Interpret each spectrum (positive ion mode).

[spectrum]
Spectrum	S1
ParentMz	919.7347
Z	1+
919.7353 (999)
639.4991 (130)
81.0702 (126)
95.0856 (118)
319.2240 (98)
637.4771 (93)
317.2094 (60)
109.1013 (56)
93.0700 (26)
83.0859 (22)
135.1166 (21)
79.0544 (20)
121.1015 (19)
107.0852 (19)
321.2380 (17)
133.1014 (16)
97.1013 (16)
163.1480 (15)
Best ion formula, uncertain: C57H100NaO7+. Retention time: 21.4 min.

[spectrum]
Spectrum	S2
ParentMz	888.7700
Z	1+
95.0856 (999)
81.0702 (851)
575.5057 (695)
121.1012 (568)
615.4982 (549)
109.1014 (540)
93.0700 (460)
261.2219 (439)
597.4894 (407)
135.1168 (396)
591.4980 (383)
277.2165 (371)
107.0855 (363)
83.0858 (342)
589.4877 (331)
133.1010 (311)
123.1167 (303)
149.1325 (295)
Best ion formula, uncertain: C55H102NO7+. Retention time: 21.3 min.

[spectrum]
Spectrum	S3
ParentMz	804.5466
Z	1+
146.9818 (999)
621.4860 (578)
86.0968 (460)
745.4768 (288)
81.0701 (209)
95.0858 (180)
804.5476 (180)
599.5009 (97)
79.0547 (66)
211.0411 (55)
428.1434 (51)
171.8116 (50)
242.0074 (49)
Fragments: 146.9818 C2H5NaO4P+, 86.0968 C5H12N+. Tentatively the lipid PC 36:4 (C44H80NO8P, [M+Na]+). Estimated probability 0.58. Retention time: 21.6 min.

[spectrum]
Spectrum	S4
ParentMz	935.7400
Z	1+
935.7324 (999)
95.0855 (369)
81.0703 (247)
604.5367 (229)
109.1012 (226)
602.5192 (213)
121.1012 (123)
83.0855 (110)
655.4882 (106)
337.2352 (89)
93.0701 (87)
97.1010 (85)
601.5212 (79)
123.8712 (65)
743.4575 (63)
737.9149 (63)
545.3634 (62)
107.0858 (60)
By mass alone: 109.1012 C8H13+, 95.0855 C7H11+, 81.0703 C6H9+. Formula: undetermined. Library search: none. Retention time: 21.3 min.

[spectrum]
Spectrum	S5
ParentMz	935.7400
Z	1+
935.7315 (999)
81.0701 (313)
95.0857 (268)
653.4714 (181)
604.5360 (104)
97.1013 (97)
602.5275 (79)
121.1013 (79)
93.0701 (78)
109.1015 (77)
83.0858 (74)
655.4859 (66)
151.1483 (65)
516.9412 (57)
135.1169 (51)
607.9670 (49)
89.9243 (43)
By mass alone: 97.1013 C7H13+, 95.0857 C7H11+, 81.0701 C6H9+. Formula: undetermined. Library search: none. Retention time: 21.3 min.

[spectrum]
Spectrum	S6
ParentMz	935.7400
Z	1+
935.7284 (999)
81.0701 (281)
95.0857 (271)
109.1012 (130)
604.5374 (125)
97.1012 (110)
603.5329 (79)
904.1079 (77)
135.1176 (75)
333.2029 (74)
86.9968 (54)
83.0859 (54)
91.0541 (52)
By mass alone: 109.1012 C8H13+, 95.0857 C7H11+, 81.0701 C6H9+. Formula: undetermined. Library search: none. Retention time: 21.3 min.

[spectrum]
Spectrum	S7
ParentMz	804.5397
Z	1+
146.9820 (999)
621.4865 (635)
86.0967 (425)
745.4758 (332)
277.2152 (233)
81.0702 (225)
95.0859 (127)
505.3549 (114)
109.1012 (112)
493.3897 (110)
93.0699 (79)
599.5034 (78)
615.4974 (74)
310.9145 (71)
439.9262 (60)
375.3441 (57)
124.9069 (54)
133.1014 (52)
By mass alone: 95.0859 C7H11+, 86.0967 C5H12N+, 81.0702 C6H9+. Often a marker: 86.0967 (leucine or isoleucine immonium); isomers are possible. Formula: undetermined. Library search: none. Retention time: 21.5 min.

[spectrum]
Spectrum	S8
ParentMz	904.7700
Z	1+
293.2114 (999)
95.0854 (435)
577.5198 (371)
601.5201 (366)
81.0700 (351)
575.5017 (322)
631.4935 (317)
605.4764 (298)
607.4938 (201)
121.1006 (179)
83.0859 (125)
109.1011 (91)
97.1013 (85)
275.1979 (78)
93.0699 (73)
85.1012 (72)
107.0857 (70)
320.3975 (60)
By mass alone: 121.1006 C9H13+, 95.0854 C7H11+, 81.0700 C6H9+. Formula: undetermined. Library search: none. Retention time: 21.4 min.

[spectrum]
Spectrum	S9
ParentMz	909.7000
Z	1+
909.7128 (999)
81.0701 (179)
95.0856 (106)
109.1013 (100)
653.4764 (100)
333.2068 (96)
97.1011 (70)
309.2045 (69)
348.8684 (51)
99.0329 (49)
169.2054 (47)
Best ion formula, uncertain: C55H98KO7+. Retention time: 21.4 min.

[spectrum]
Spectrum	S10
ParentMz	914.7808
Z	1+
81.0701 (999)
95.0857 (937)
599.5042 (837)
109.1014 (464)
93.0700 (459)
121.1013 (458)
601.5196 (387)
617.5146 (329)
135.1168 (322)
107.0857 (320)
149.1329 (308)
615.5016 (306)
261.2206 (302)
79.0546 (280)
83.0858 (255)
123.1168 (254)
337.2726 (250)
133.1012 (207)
Peaks explained: 599.5042 C39H67O4+, 95.0857 C7H11+, 81.0701 C6H9+. Ion C57H104NO7+, likely [M+NH4]+ of C57H100O7; structure open. Likely class: Glycerolipids. Estimated probability 0.94. Retention time: 21.4 min.

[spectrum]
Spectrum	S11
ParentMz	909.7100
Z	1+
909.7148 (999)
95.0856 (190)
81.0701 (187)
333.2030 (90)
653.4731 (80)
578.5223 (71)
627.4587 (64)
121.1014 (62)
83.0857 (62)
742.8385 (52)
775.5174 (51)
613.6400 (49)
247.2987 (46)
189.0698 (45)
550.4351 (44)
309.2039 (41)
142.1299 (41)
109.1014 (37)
By mass alone: 121.1014 C9H13+, 95.0856 C7H11+, 81.0701 C6H9+. Formula: undetermined. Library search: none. Retention time: 21.3 min.

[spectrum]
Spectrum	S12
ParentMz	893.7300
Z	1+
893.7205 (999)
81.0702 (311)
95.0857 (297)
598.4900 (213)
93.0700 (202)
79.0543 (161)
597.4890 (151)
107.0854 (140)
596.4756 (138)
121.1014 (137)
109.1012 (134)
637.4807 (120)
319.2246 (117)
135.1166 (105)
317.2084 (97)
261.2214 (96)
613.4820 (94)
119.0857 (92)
By mass alone: 95.0857 C7H11+, 93.0700 C7H9+, 81.0702 C6H9+. Formula: undetermined. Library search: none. Retention time: 21.4 min.

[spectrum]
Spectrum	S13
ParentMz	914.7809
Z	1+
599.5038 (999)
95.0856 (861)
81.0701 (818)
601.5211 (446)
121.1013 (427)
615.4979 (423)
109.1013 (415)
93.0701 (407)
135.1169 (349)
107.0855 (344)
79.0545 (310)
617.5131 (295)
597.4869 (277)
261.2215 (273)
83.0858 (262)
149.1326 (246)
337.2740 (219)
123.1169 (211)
Fragments: 599.5038 C39H67O4+, 95.0856 C7H11+, 81.0701 C6H9+. Ion C57H104NO7+, likely [M+NH4]+ of C57H100O7; structure open. Likely class: Glycerolipids. Estimated probability 0.94. Retention time: 21.5 min.

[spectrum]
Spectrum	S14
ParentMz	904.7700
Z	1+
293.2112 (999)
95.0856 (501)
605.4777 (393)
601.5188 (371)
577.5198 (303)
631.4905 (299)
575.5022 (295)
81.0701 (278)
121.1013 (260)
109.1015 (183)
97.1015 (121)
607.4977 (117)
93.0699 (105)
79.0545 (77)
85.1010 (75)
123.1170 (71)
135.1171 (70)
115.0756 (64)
By mass alone: 121.1013 C9H13+, 95.0856 C7H11+, 81.0701 C6H9+. Formula: undetermined. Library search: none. Retention time: 21.4 min.

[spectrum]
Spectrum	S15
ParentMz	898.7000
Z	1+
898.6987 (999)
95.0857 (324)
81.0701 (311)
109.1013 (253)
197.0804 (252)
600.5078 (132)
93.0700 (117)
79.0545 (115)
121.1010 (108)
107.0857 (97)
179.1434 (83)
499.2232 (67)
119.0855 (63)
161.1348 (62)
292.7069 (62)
Best ion formula, uncertain: C57H94NaO6+. Retention time: 21.6 min.

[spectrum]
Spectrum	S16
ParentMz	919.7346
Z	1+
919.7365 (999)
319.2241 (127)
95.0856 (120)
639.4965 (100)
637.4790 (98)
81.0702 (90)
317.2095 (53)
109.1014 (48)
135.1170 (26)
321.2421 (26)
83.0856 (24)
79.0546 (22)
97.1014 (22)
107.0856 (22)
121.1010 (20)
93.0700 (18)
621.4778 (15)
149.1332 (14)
Fragment formulas: 637.4790 C39H66NaO5+, 319.2241 C18H32NaO3+, 317.2095 C18H30NaO3+, 109.1014 C8H13+, 95.0856 C7H11+, 81.0702 C6H9+. Best ion formula, uncertain: C57H100NaO7+. Retention time: 21.3 min.

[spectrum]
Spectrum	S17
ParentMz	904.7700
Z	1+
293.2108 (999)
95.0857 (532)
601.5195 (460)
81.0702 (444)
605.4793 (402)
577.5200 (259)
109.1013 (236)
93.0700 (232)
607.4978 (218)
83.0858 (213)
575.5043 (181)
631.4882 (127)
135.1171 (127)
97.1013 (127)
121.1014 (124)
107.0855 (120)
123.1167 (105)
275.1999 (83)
By mass alone: 109.1013 C8H13+, 95.0857 C7H11+, 81.0702 C6H9+. Formula: undetermined. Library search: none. Retention time: 21.3 min.

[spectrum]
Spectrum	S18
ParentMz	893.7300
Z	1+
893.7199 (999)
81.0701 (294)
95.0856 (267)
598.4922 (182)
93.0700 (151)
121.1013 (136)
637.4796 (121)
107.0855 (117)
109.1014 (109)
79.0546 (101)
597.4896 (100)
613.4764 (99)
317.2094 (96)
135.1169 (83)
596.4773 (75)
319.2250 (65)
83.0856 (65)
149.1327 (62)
By mass alone: 95.0856 C7H11+, 93.0700 C7H9+, 81.0701 C6H9+. Formula: undetermined. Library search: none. Retention time: 21.3 min.

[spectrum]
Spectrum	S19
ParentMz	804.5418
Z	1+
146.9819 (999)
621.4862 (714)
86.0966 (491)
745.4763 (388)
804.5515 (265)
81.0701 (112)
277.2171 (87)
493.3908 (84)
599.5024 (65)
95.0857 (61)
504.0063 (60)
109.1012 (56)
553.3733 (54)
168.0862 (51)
By mass alone: 95.0857 C7H11+, 86.0966 C5H12N+, 81.0701 C6H9+. Often a marker: 86.0966 (leucine or isoleucine immonium); isomers are possible. Formula: undetermined. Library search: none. Retention time: 21.5 min.

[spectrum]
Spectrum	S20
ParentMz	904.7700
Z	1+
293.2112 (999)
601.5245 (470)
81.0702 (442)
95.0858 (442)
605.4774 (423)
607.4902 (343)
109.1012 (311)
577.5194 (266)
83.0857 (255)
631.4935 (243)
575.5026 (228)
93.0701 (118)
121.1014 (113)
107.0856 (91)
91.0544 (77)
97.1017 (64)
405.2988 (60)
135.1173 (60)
By mass alone: 109.1012 C8H13+, 95.0858 C7H11+, 81.0702 C6H9+. Formula: undetermined. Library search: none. Retention time: 21.3 min.

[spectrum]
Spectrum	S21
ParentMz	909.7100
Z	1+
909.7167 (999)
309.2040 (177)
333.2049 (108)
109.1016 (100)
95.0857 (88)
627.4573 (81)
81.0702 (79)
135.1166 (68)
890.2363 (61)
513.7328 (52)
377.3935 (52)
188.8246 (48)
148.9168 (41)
By mass alone: 109.1016 C8H13+, 95.0857 C7H11+, 81.0702 C6H9+. Formula: undetermined. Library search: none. Retention time: 21.4 min.

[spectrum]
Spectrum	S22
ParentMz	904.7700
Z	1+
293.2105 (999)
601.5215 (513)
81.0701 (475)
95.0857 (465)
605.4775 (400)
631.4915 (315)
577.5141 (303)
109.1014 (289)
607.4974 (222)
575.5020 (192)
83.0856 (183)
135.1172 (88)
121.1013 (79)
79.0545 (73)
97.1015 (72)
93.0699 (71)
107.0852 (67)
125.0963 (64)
By mass alone: 109.1014 C8H13+, 95.0857 C7H11+, 81.0701 C6H9+. Formula: undetermined. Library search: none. Retention time: 21.3 min.

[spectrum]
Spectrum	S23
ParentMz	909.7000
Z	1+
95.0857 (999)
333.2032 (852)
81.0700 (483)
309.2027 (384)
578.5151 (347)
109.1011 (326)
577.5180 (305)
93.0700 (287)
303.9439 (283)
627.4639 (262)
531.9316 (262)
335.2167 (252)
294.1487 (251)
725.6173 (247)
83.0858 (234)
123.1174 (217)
Best ion formula, uncertain: C55H98KO7+. This ion alone may not settle the call. Estimated probability 0.57. Retention time: 21.3 min.

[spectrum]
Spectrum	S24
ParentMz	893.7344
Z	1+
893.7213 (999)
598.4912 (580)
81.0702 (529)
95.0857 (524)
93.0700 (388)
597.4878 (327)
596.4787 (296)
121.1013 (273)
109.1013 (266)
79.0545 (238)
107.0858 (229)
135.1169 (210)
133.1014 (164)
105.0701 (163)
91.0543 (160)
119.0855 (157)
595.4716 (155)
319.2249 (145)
By mass alone: 95.0857 C7H11+, 93.0700 C7H9+, 81.0702 C6H9+. Formula: undetermined. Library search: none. Retention time: 21.5 min.

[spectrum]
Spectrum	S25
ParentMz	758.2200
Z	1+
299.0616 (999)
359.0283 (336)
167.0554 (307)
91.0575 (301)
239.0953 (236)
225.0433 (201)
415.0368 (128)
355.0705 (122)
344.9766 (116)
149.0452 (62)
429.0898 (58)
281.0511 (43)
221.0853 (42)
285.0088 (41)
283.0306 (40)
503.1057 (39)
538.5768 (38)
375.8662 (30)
Likely siloxane background ion. Estimated probability 0.95. Retention time: 21.4 min.

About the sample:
Organism or sample type: Serratia plymuthica
Instrument: Q-Exactive
Preparation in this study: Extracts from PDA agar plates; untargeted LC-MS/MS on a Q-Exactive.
Treatment: monoculture
Medium: PDA agar
Data set: Fusarium - Serratia Interaction
